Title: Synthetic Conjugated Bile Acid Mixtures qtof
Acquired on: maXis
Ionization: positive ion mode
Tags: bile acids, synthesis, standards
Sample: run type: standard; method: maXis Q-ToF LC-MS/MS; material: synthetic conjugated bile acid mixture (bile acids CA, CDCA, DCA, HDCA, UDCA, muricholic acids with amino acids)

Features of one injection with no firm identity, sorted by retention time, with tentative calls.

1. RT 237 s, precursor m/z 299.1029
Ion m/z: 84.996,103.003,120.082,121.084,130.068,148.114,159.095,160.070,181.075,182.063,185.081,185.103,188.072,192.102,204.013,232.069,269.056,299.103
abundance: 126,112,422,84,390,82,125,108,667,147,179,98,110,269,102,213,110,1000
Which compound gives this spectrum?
Low-mass fragments fit 148.114 C10H14N+, 120.082 C8H10N+, 103.003 C3H3O4+. Often a marker: 120.082 (phenylalanine immonium); isomers are possible. Formula: undetermined. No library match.

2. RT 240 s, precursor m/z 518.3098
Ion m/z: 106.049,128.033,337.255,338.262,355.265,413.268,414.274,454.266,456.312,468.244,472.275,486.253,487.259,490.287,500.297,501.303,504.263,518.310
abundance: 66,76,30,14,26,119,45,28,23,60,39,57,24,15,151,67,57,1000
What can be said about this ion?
Ion C27H45NNaO7+, likely [M+Na]+ of C27H45NO7; structure open.

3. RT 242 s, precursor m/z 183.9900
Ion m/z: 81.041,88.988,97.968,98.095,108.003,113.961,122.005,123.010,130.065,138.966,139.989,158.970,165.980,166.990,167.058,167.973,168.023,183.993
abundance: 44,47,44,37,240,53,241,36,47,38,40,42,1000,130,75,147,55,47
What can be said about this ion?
Tentative composition C7H6NOS2+. The call may need more than this one scan.
Chance of each structure for C7H5NOS2 [M+H]+: 2-hydroxysulfanyl-1,3-benzothiazole, OSc1nc2ccccc2s1 0.31; other 0.69
Annotated peaks: 165.980 C7H4NS2+ (H2O lost)

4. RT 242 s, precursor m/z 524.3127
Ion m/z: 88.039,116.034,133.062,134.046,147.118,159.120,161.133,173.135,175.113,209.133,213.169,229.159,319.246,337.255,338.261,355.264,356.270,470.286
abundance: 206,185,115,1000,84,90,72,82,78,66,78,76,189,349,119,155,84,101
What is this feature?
Precursor loses 3 H2O to 470.286. Low-mass fragments fit 147.118 C11H15+, 116.034 C4H6NO3+, 88.039 C3H6NO2+. Formula: undetermined. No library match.

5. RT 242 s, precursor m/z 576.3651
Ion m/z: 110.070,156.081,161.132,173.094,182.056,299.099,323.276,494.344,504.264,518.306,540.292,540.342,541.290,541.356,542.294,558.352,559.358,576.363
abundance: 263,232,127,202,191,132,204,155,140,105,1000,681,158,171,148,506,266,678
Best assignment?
Tentative composition C31H50N3O7+.

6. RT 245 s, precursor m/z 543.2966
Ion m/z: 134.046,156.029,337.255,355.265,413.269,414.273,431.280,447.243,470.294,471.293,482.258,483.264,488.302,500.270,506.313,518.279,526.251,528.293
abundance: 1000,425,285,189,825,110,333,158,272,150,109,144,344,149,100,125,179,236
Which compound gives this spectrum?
Formula: undetermined. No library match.

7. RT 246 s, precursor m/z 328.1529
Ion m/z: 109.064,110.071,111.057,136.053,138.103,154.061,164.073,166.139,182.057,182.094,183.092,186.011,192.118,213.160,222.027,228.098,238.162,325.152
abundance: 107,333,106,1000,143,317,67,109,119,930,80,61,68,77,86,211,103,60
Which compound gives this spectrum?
Precursor loses C6H10O4 to 182.094. Low-mass fragments fit 111.057 C5H7N2O+. Formula: undetermined. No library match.

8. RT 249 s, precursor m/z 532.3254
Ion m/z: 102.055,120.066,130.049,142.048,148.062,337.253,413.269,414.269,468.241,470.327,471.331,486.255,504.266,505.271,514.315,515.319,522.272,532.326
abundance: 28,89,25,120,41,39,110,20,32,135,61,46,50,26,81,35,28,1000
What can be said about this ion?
[M+Na]+ of C28H47NO7; probably Thr-CA, CC(O)C(NC(=O)CCC(C)C1CCC2C3C(O)CC4CC(O)CCC4(C)C3CC(O)C12C)C(=O)O or a near isomer. Likely class: Steroids and steroid derivatives.
Annotated peaks: 532.326 C28H47NNaO7+ (precursor); 514.315 C28H45NNaO6+ (H2O lost); 470.327 C27H45NNaO4+ (CH2O3 lost); 414.269 C25H36NO4+; 337.253 C22H34NaO+; 148.062 C5H10NO4+; 142.048 C4H9NNaO3+; 130.049 C3H9NNaO3+; 120.066 C4H10NO3+; 102.055 C4H8NO2+

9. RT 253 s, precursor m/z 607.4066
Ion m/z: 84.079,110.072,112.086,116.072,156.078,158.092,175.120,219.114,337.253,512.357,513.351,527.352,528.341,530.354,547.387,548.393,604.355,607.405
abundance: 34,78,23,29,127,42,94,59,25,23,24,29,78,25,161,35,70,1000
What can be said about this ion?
Tentative composition C32H55N4O7+.
Annotated peaks: 607.405 C32H55N4O7+ (precursor); 547.387 C30H51N4O5+ (C2H4O2 lost); 530.354 C31H48NO6+ (CH7N3O lost); 513.351 C29H45N4O4+ (C3H10O3 lost); 219.114 C12H15N2O2+; 175.120 C6H15N4O2+; 158.092 C6H12N3O2+; 156.078 C6H10N3O2+; 116.072 C5H10NO2+; 110.072 C5H8N3+

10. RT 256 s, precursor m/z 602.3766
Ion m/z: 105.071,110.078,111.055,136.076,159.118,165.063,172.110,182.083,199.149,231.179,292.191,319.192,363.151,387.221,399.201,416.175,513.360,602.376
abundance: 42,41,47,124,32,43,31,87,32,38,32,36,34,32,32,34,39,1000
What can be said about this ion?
Low-mass fragments fit 159.118 C12H15+, 105.071 C8H9+. Formula: undetermined. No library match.

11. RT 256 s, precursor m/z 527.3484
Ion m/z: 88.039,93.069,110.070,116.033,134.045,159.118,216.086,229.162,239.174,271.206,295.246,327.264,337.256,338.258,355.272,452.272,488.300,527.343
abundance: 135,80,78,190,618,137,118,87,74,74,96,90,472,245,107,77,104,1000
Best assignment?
Low-mass fragments fit 159.118 C12H15+, 88.039 C3H6NO2+. Formula: undetermined. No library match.

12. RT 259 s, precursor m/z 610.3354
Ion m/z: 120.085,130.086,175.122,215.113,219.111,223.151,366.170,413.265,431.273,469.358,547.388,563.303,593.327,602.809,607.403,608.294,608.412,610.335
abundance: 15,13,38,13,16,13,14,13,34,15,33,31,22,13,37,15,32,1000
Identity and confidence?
[M+Na]+ of C33H49NO8; probably Ldopa-ca, CC(CCC(=O)NC(Cc1ccc(O)c(O)c1)C(=O)O)C1CCC2C3C(O)CC4CC(O)CCC4(C)C3CC(O)C12C or a near isomer. Likely class: Steroids and steroid derivatives. This scan alone may not settle the call.
Chance of each structure for C33H49NO8 [M+Na]+: Ldopa-ca, CC(CCC(=O)NC(Cc1ccc(O)c(O)c1)C(=O)O)C1CCC2C3C(O)CC4CC(O)CCC4(C)C3CC(O)C12C 0.14; LDOPA-gMCA, CC(CCC(=O)NC(Cc1ccc(O)c(O)c1)C(=O)O)C1CCC2C3C(O)C(O)C4CC(O)CCC4(C)C3CCC12C (in silico) 0.04; other 0.82
Annotated peaks: 610.335 C33H49NNaO8+ (precursor); 563.303 C32H44NaO7+ (CH5NO lost); 223.151 C17H19+; 130.086 C6H12NO2+

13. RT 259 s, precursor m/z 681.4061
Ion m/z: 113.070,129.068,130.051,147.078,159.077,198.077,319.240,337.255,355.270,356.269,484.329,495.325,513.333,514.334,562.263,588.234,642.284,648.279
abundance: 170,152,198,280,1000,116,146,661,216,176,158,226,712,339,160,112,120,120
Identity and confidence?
Low-mass fragments fit 130.051 C5H8NO3+. Formula: undetermined. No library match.

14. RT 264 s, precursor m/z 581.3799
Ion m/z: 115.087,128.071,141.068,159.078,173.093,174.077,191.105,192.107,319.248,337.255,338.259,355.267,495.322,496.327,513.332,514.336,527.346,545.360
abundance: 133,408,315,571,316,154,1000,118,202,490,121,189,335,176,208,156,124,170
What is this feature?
Precursor loses 2 H2O to 545.360. Low-mass fragments fit 115.087 C5H11N2O+. Formula: undetermined. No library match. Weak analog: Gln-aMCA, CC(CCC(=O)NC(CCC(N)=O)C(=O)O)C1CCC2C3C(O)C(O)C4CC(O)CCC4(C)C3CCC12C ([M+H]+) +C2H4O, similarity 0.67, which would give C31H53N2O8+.

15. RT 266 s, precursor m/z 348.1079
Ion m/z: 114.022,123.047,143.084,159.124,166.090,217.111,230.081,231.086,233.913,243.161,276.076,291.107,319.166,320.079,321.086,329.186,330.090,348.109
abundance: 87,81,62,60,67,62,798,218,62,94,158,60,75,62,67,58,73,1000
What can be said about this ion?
Ion C15H19NNaO7+, likely [M+Na]+ of C15H19NO7; structure open. Another ion of the same compound would help confirm this.
Annotated peaks: 348.109 C15H19NNaO7+ (precursor); 320.079 C13H15NNaO7+ (C2H4 lost); 230.081 C11H13NNaO3+

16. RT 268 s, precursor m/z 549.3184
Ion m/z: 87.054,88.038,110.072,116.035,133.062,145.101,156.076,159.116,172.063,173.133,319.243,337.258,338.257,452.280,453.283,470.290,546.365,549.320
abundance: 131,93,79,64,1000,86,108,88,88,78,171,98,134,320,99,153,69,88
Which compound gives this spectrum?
Low-mass fragments fit 116.035 C4H6NO3+. Formula: undetermined. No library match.

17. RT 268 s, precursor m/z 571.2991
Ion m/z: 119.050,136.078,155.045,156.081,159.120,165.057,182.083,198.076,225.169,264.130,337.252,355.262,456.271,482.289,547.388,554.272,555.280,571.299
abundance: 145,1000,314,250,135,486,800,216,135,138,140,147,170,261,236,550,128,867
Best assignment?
Precursor loses NH3 to 554.272. Formula: undetermined. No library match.

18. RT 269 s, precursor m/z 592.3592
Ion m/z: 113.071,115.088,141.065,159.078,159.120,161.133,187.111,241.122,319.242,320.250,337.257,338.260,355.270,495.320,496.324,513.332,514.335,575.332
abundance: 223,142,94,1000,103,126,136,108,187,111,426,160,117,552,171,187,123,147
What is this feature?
Precursor loses NH3 to 575.332. Low-mass fragments fit 115.088 C5H11N2O+. Formula: undetermined. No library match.

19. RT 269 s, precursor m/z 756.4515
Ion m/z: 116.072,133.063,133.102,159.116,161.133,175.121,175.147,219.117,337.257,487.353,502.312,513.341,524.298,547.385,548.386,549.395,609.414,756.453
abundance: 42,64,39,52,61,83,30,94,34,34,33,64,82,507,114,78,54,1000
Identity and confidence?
Low-mass fragments fit 116.072 C5H10NO2+. Candidate ion formulas, none certain: C37H67NNaO13+, score 0.10. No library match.

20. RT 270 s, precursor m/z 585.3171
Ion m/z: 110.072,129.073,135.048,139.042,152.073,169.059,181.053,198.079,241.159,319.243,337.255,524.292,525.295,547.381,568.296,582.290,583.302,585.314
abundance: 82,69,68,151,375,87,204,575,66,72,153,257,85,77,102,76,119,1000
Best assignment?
Precursor loses NH3 to 568.296. Low-mass fragments fit 152.073 C8H10NO2+. Formula: undetermined. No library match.

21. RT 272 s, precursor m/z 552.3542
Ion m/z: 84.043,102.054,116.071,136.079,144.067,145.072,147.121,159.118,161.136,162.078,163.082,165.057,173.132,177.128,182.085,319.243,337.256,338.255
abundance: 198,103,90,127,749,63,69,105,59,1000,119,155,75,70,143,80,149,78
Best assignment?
Ion C30H50NO8+, likely [M+H]+ of C30H49NO8; structure open. Likely class: Steroids and steroid derivatives.
Chance of each structure for C30H49NO8 [M+H]+: COC(=O)C(CCC(=O)O)NC(=O)CCC(C)C1CCC2C3C(O)C(O)C4CC(O)CCC4(C)C3CCC12C (in silico) 0.10; CC(CCC(=O)NC(CCCC(=O)O)C(=O)O)C1CCC2C3C(O)C(O)C4CC(O)CCC4(C)C3CCC12C (in silico) 0.05; other 0.85
Annotated peaks: 338.255 C16H36NO6+; 177.128 C12H17O+; 165.057 C9H9O3+; 162.078 C6H12NO4+; 159.118 C12H15+; 144.067 C6H10NO3+; 116.071 C5H10NO2+

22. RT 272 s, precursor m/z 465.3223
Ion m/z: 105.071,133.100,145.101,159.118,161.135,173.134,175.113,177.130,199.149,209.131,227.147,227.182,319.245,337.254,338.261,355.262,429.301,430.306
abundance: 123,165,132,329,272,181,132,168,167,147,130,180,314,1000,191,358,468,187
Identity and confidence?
Tentative composition C27H45O6+. This scan alone may not settle the call.
Annotated peaks: 429.301 C27H41O4+ (2 H2O lost); 355.262 C24H35O2+; 337.254 C24H33O+; 319.245 C24H31+; 227.182 C17H23+; 227.147 C16H19O+; 199.149 C15H19+; 177.130 C12H17O+; 175.113 C12H15O+; 173.134 C13H17+; 161.135 C12H17+; 159.118 C12H15+; 145.101 C11H13+; 105.071 C8H9+

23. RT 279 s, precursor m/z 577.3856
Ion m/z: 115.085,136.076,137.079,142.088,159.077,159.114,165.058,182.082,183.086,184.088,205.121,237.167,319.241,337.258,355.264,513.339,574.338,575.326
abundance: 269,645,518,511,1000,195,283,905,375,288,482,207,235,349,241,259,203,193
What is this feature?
Tentative composition C32H53N2O7+. Another ion of the same compound would help confirm this.
Annotated peaks: 513.339 C30H45N2O5+ (C2H8O2 lost); 337.258 C24H33O+; 319.241 C19H31N2O2+; 237.167 C18H21+; 205.121 C8H17N2O4+; 182.082 C9H12NO3+; 159.114 C7H15N2O2+; 159.077 C6H11N2O3+; 142.088 C7H12NO2+; 136.076 C8H10NO+

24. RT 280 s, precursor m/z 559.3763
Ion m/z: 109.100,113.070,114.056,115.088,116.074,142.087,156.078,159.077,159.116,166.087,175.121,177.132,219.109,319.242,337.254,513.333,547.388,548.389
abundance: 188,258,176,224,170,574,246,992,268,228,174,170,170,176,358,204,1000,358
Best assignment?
Tentative composition C30H52N2NaO6+. This scan alone may not settle the call.
Chance of each structure for C30H52N2O6 [M+Na]+: Lys-bMCA, CC(CCC(=O)NC(CCCCN)C(=O)O)C1CCC2C3C(O)C(O)C4CC(O)CCC4(C)C3CCC12C (in silico) 0.11; other 0.89
Annotated peaks: 513.333 C28H46N2NaO5+ (C2H6O lost); 175.121 C9H16N2Na+; 159.077 C6H11N2O3+; 142.087 C7H12NO2+; 115.088 C5H11N2O+; 114.056 C5H8NO2+

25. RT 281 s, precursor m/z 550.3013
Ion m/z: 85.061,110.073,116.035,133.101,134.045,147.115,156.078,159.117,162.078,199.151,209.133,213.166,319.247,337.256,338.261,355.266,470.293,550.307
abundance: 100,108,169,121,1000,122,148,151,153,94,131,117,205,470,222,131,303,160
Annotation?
Low-mass fragments fit 116.035 C4H6NO3+. Candidate ion formulas, none certain: C29H44NO9+, score 0.26. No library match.
